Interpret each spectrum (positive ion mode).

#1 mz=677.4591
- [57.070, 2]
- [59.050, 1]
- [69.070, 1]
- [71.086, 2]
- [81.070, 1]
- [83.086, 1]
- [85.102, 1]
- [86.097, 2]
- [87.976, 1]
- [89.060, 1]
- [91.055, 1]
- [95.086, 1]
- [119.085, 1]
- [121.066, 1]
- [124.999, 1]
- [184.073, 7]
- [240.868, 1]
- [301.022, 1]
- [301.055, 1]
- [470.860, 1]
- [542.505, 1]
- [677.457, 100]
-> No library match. No formula scored well. Small ions: 95.086 C7H11+, 91.055 C7H7+, 89.060 C4H9O2+, 86.097 C5H12N+, 83.086 C6H11+, 81.070 C6H9+, 71.086 C5H11+, 69.070 C5H9+, 59.050 C3H7O+, 57.070 C4H9+.

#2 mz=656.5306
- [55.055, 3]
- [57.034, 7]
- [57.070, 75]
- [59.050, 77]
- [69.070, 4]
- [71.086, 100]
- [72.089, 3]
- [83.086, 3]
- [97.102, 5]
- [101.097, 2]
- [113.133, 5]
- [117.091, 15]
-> Likely formula C34H70O10 ([M+NH4]+, ion C34H74NO10+). Likely class: Organooxygen compounds. Estimated probability 0.83.
Peak formulas, by exact mass: 117.091: C6H13O2+ | 113.133: C8H17+ | 97.102: C7H13+ | 71.086: C5H11+ | 59.050: C3H7O+ | 57.070: C4H9+ | 57.034: C3H5O+

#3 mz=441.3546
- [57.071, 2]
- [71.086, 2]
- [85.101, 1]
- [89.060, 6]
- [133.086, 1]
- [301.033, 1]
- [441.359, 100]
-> Likely formula C24H50O5 ([M+Na]+, ion C24H50NaO5+). Likely class: Organooxygen compounds. Estimated probability 0.84.
Structure candidates for C24H50O5 [M+Na]+, most likely first: 2-[2-[2-(2-hexadecoxyethoxy)ethoxy]ethoxy]ethanol, CCCCCCCCCCCCCCCCOCCOCCOCCOCCO 48% | CC(C)CCCCCCCCCCCCCCCOCC(O)COCC(O)CO 4% | something else 48%
Peak formulas, by exact mass: 441.359: C24H50NaO5+ (precursor) | 85.101: C6H13+ | 71.086: C5H11+ | 57.071: C4H9+

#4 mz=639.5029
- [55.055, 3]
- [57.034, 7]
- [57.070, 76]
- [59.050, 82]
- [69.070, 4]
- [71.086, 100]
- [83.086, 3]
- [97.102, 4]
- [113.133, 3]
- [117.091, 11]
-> Best ion formula, uncertain: C34H71O10+. Estimated probability 0.51.
Peak formulas, by exact mass: 117.091: C6H13O2+ | 71.086: C5H11+ | 69.070: C5H9+ | 59.050: C3H7O+ | 57.070: C4H9+ | 57.034: C3H5O+

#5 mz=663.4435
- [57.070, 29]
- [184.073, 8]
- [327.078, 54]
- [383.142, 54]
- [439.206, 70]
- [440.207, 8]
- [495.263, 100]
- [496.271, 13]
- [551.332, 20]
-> Best ion formula, uncertain: C33H68KO10+. Another ion of the same compound would help confirm this.

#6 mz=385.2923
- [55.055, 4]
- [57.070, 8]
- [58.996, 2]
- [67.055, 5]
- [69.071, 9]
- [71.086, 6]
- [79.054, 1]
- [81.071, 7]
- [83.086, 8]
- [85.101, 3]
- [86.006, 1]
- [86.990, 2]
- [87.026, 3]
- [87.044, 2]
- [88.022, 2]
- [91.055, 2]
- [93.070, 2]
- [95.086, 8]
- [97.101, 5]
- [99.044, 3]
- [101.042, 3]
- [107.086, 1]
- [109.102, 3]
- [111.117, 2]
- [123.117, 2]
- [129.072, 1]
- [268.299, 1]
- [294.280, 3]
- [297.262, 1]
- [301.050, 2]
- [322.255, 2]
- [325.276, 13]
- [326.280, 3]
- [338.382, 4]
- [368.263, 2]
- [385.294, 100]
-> Ion formula C20H42NaO5+; adduct and structure open. Likely class: Organooxygen compounds. Another ion of the same compound would help confirm this. Estimated probability 0.97.
Peak formulas, by exact mass: 385.294: C20H42NaO5+ (precursor) | 123.117: C9H15+ | 111.117: C8H15+ | 109.102: C8H13+ | 107.086: C8H11+ | 99.044: C5H7O2+ | 97.101: C7H13+ | 95.086: C7H11+ | 93.070: C7H9+ | 91.055: C7H7+ | 87.044: C4H7O2+ | 85.101: C6H13+ | 83.086: C6H11+ | 81.071: C6H9+ | 79.054: C6H7+ | 71.086: C5H11+ | 69.071: C5H9+ | 67.055: C5H7+ | 57.070: C4H9+ | 55.055: C4H7+

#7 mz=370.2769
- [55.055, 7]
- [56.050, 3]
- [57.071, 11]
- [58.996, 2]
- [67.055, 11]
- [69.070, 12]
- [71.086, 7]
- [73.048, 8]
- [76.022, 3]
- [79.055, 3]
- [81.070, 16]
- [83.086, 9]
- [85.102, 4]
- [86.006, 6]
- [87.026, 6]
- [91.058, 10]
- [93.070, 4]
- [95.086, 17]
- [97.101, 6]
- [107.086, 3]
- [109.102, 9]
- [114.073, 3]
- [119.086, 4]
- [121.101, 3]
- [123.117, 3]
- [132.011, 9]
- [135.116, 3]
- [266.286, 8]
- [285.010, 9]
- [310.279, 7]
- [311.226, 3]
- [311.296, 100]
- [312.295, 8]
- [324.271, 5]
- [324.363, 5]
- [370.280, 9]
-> Best ion formula, uncertain: C21H40NO2S+. Estimated probability 0.59.
Peak formulas, by exact mass: 370.280: C21H40NO2S+ (precursor) | 311.296: C20H39O2+ loss of CHNS | 266.286: C18H36N+ | 132.011: C4H6NO2S+ | 119.086: C9H11+ | 109.102: C8H13+ | 97.101: C7H13+ | 95.086: C7H11+ | 91.058: C4H11S+ | 87.026: C4H7S+ | 86.006: C3H4NS+ | 83.086: C6H11+ | 81.070: C6H9+ | 71.086: C5H11+ | 69.070: C5H9+ | 67.055: C5H7+ | 57.071: C4H9+ | 55.055: C4H7+

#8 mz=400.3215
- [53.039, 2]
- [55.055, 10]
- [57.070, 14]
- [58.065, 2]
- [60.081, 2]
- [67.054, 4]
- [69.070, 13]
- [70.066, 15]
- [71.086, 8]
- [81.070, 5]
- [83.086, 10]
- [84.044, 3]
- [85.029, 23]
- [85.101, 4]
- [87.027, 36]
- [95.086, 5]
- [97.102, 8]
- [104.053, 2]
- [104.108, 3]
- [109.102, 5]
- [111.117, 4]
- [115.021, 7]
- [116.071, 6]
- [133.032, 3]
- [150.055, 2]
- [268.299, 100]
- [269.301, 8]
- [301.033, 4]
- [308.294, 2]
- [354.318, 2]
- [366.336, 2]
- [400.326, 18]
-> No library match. No formula scored well. Small ions: 116.071 C5H10NO2+, 97.102 C7H13+, 95.086 C7H11+, 85.029 C4H5O2+, 83.086 C6H11+, 71.086 C5H11+, 70.066 C4H8N+, 69.070 C5H9+, 57.070 C4H9+, 55.055 C4H7+.

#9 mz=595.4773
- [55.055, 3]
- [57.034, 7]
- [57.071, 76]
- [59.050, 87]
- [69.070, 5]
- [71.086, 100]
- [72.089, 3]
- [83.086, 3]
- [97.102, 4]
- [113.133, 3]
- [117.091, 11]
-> Best ion formula, uncertain: C32H67O9+. Likely class: Organooxygen compounds. Estimated probability 0.82.
Peak formulas, by exact mass: 117.091: C6H13O2+ | 71.086: C5H11+ | 69.070: C5H9+ | 59.050: C3H7O+ | 57.071: C4H9+ | 57.034: C3H5O+

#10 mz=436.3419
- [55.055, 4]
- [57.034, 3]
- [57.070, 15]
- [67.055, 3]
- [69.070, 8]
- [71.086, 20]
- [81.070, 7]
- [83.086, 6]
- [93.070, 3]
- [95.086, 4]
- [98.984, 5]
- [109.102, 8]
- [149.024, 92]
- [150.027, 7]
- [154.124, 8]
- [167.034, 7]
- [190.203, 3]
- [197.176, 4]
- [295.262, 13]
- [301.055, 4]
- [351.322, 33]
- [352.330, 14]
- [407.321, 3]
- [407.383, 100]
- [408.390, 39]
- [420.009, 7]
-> Best ion formula, uncertain: C26H46NO4+.

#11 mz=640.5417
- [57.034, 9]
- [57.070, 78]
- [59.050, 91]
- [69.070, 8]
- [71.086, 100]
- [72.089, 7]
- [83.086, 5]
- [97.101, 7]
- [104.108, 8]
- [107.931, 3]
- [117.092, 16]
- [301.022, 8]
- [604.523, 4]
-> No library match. Candidate ion formulas, none certain: C38H75NO4P+, score 0.39. Small ions: 117.092 C6H13O2+, 104.108 C5H14NO+, 97.101 C7H13+, 83.086 C6H11+, 71.086 C5H11+, 69.070 C5H9+, 59.050 C3H7O+, 57.070 C4H9+, 57.034 C3H5O+.

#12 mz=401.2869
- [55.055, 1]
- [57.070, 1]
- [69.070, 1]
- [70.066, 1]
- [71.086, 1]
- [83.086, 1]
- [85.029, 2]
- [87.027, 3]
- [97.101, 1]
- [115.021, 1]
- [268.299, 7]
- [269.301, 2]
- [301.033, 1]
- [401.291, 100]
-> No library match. No formula scored well. Small ions: 97.101 C7H13+, 85.029 C4H5O2+, 83.086 C6H11+, 71.086 C5H11+, 70.066 C4H8N+, 69.070 C5H9+, 57.070 C4H9+, 55.055 C4H7+.

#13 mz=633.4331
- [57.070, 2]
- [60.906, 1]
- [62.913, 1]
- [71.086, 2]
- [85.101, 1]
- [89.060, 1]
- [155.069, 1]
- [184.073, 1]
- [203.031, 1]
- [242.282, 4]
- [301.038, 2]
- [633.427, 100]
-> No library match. No formula scored well. Small ions: 89.060 C4H9O2+, 85.101 C6H13+, 71.086 C5H11+, 57.070 C4H9+.

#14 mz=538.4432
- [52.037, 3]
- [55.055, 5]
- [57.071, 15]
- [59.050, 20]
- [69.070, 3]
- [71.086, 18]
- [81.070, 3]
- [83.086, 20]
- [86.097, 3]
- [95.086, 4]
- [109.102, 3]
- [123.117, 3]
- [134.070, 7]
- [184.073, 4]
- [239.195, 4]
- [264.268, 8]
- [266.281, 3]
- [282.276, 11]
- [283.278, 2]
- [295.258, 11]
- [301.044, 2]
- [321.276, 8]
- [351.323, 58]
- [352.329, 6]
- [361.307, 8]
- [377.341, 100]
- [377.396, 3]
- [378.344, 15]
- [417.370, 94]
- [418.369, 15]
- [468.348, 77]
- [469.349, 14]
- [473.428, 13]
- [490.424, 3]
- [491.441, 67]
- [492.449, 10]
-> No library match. No formula scored well. Small ions: 83.086 C6H11+, 71.086 C5H11+, 59.050 C3H7O+, 57.071 C4H9+.

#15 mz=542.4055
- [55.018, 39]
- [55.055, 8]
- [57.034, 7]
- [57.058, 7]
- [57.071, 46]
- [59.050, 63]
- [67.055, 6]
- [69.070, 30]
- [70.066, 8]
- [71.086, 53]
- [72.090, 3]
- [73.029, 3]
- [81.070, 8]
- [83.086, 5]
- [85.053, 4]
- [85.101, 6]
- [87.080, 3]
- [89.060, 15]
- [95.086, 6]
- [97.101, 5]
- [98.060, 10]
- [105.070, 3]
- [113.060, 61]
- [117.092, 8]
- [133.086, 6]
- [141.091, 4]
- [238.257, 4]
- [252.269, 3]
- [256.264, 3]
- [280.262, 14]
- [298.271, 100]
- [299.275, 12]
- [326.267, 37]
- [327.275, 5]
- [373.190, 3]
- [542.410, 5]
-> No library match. No formula scored well. Small ions: 133.086 C6H13O3+, 117.092 C6H13O2+, 113.060 C6H9O2+, 98.060 C5H8NO+, 95.086 C7H11+, 89.060 C4H9O2+, 85.101 C6H13+, 83.086 C6H11+, 81.070 C6H9+, 71.086 C5H11+, 70.066 C4H8N+, 69.070 C5H9+, 67.055 C5H7+, 59.050 C3H7O+, 57.071 C4H9+, 57.034 C3H5O+, 55.055 C4H7+, 55.018 C3H3O+.

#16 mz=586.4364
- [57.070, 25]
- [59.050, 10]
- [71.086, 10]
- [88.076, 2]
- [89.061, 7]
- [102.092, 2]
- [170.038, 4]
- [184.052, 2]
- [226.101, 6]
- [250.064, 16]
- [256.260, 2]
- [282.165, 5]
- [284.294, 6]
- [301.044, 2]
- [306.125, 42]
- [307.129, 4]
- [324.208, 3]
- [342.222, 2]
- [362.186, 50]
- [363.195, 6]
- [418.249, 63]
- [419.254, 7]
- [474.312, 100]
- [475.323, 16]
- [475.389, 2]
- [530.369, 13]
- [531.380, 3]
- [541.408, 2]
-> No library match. No formula scored well. Small ions: 89.061 C4H9O2+, 71.086 C5H11+, 57.070 C4H9+.

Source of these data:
Study organism: Rattus norvegicus
Acquired on: Thermo Q Exactive HF-X Orbitrap
Method: positive ion mode, reversed phase HSS T3
Sample metadata: material: Rat H9C2 cell line; chromatography: Reversed phase; ACQUITY UPLC HSS T3 (100 x 2.1mm,1.8um)
Data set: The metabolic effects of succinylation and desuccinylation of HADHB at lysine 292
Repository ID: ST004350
